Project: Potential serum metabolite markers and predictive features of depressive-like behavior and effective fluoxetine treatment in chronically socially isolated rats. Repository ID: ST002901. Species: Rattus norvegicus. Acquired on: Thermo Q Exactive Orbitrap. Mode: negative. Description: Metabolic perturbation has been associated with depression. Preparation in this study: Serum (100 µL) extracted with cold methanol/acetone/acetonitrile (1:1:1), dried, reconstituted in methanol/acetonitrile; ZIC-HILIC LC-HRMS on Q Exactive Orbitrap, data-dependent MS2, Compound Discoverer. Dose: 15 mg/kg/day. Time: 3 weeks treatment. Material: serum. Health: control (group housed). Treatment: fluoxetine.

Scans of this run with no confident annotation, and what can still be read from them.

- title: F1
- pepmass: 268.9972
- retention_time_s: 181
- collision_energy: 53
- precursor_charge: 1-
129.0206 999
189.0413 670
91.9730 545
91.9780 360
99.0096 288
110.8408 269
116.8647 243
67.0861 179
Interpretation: Best ion formula, uncertain: C7H9O9S-. A better scan would help confirm this.
Ranked candidates for C7H10O9S [M-H]-: COC1=C(OS(=O)(=O)O)C(=O)OC1C(O)CO (in silico) (0.09); COC1=C(OS(=O)(=O)O)C(C(O)CO)OC1=O (in silico) (0.06); other (0.85)
Peaks: 99.0096 C4H3O3-; 129.0206 C5H5O4-; 189.0413 C7H9O6- loss of SO3

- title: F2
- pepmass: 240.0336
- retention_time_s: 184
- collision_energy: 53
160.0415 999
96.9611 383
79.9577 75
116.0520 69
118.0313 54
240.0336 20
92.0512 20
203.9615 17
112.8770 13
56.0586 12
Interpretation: Best ion formula, uncertain: C10H10NO4S-. A better scan would help confirm this. The spectrum may be mixed.
Peaks: 96.9611 HO4S-; 160.0415 C9H6NO2- loss of CH4O2S; 240.0336 precursor

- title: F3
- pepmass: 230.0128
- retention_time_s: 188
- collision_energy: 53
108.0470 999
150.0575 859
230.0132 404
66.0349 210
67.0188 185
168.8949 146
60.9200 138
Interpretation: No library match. No confident formula. Precursor loses SO3 to 150.0575.

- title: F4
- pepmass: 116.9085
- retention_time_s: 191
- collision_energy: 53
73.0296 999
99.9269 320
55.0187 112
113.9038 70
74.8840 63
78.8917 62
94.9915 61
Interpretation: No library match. No confident formula. The spectrum may be mixed.

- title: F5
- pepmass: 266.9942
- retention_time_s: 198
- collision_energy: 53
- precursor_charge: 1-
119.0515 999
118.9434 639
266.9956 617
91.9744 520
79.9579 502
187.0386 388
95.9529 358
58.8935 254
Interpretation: Likely formula C9H10O6S ([M+Na-2H]-, ion C9H8NaO6S-). This ion alone may not settle the call.
Peaks: 119.0515 C8H7O-; 187.0386 C9H8NaO3- loss of SO3; 266.9956 precursor

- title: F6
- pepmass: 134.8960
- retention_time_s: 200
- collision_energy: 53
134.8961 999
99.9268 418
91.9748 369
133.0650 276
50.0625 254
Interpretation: Reads as inorganic or metal-containing ion. A better scan would help confirm this.

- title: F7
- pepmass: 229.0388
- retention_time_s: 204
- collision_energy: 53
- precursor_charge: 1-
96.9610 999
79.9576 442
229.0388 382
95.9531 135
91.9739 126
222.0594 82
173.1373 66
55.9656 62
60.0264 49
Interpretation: Likely calcium adduct ion: CaC8H13O5-.

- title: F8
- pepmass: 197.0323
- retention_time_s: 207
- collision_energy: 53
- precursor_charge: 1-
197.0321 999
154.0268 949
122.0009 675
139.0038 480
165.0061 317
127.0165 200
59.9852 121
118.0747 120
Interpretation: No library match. No confident formula. Precursor loses CH4O to 165.0061, HNCO to 154.0268, C2H5NO2 to 122.0009.

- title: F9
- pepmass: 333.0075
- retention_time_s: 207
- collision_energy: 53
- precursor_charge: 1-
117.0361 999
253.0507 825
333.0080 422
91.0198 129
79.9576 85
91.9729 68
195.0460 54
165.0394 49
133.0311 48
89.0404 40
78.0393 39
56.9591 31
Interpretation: Likely formula C15H10O7S ([M-H]-, ion C15H9O7S-).

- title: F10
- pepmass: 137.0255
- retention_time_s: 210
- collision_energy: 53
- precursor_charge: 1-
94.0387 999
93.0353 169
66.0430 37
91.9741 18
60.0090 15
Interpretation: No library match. No confident formula. Precursor loses CO2 to 93.0353.

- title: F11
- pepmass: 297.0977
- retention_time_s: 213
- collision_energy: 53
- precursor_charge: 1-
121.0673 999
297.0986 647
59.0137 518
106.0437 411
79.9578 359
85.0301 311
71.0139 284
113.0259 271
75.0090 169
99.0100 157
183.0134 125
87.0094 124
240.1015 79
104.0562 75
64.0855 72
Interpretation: Likely formula C14H18O7 ([M-H]-, ion C14H17O7-). Class: Organooxygen compounds.
Ranked candidates for C14H18O7 [M-H]-: 4-ethylphenol glucuronide, CCc1ccc(OC2OC(C(=O)O)C(O)C(O)C2O)cc1 (0.17); 6-(3-ethylphenoxy)-3,4,5-trihydroxyoxane-2-carboxylic acid, CCc1cccc(OC2OC(C(=O)O)C(O)C(O)C2O)c1 (0.05); CCc1ccccc1OC1OC(C(=O)O)C(O)C(O)C1O (in silico) (0.03); other (0.75)
Peaks: 59.0137 C2H3O2-; 71.0139 C3H3O2-; 75.0090 C2H3O3-; 85.0301 C4H5O2-; 87.0094 C3H3O3-; 99.0100 C4H3O3-; 106.0437 C7H6O-•; 297.0986 precursor

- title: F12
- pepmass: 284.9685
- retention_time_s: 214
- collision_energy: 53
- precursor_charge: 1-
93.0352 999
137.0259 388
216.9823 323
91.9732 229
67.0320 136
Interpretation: Best ion formula, uncertain: C8H6NaO8S-. This ion alone may not settle the call.
Peaks: 93.0352 C6H5O-; 216.9823 C7H5O6S- loss of CHNaO2

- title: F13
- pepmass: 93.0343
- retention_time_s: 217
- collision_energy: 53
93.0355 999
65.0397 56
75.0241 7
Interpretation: Likely Phenol, Oc1ccccc1 (C6H6O, [M-H]-).
Ranked candidates for C6H6O [M-H]-: Phenol, Oc1ccccc1 (0.77); 3-methylidenecyclopenta-1,4-dien-1-ol, C=C1C=CC(O)=C1 (0.03); other (0.20)
Peaks: 65.0397 C5H5- loss of CO; 93.0355 precursor

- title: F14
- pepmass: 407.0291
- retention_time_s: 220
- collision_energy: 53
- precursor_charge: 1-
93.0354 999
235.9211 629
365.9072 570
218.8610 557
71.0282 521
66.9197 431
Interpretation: Reads as inorganic or metal-containing ion.

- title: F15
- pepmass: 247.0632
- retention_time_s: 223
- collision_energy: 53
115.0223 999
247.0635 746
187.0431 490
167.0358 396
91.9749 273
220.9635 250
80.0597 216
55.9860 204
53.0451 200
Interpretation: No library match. No confident formula. Precursor loses C2H4O2 to 187.0431, C5H8O4 to 115.0223.
